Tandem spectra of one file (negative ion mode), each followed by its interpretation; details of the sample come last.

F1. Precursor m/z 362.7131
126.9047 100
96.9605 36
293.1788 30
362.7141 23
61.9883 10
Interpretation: Reads as inorganic or metal-containing ion. Confidence 0.80. Retention 11.6 min. Energy setting: 40.

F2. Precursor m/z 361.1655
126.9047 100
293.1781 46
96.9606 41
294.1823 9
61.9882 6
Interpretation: Best ion formula, uncertain: C15H30NaO6S-. Another ion of the same compound would help confirm this. The spectrum may be mixed. Retention 11.6 min. Energy setting: 40.

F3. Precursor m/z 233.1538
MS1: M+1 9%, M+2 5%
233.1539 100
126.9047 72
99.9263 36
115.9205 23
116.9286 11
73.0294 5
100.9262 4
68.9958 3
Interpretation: Best ion formula, uncertain: C15H21O2-. Some main peaks are unassigned, so the spectrum may be mixed. Retention 11.6 min. Energy setting: 40.

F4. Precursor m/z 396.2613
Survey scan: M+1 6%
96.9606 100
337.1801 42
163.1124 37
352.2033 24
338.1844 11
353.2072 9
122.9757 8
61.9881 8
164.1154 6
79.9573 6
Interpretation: Ion formula C26H35O3-; adduct and structure open. The selected precursor is its M+1 isotope peak. Retention 11.6 min. Energy setting: 40.

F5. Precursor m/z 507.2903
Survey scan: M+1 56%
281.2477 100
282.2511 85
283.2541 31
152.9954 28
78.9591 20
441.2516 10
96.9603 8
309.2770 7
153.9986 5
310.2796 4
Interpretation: Best ion formula, uncertain: C24H45NO8P-. Class: Glycerophospholipids. The selected precursor is its M+1 isotope peak. Confidence 0.70. Retention 11.7 min. Energy setting: 40.

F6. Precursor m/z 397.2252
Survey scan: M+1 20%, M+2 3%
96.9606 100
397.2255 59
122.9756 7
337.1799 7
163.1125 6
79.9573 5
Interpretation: [M-H]- of C18H38O7S; a weak lead is 2-[2-(2-dodecoxyethoxy)ethoxy]ethyl hydrogen sulfate, CCCCCCCCCCCCOCCOCCOCCOS(=O)(=O)O or something close to it. Confidence 0.57. Retention 11.6 min. Energy setting: 40.
Ranked candidates for C18H38O7S [M-H]-: 2-[2-(2-dodecoxyethoxy)ethoxy]ethyl hydrogen sulfate, CCCCCCCCCCCCOCCOCCOCCOS(=O)(=O)O (0.57); not listed (0.43)
Assigned peaks: 397.2255 C18H37O7S- (precursor); 163.1125 C11H15O-; 122.9756 C2H3O4S-; 96.9606 HO4S-

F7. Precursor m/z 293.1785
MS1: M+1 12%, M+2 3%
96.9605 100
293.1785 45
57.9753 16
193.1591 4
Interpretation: Ion C14H29O4S-, likely [M-H]- of C14H30O4S; structure open. This scan alone may not settle the call. Confidence 0.86. Retention 11.5 min. Energy setting: 40.
Ranked candidates for C14H30O4S [M-H]-: sodium-tetradecyl-sulfate, CCCCC(CC)CCC(CC(C)C)OS(=O)(=O)O (0.39); tetradecan-2-yl hydrogen sulfate, CCCCCCCCCCCCC(C)OS(=O)(=O)O (0.03); Myristyl sulfate, CCCCCCCCCCCCCCOS(=O)(=O)O (0.03); not listed (0.55)
Assigned peaks: 293.1785 C14H29O4S- (precursor); 193.1591 C13H21O-; 96.9605 HO4S-

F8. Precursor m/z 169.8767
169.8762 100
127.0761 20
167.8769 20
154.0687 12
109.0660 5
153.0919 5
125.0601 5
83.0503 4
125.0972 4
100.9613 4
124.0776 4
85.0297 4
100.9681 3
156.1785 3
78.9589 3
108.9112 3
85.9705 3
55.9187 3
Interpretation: Unassigned. Retention 11.7 min. Energy setting: 40.

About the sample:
Organism: Caenorhabditis elegans
Preparation in this study: Pooled samples resuspended in 120 uL water; HSS T3 UPLC, water/acetonitrile with 0.1% formic acid gradient; Q Exactive Orbitrap, positive and negative, 70-1000 m/z, data-dependent MS/MS.
Run details: treatment: heat shock; method: negative mode; fraction: 4-4.5 min; fractionation: fraction 4-4.5 min
Study: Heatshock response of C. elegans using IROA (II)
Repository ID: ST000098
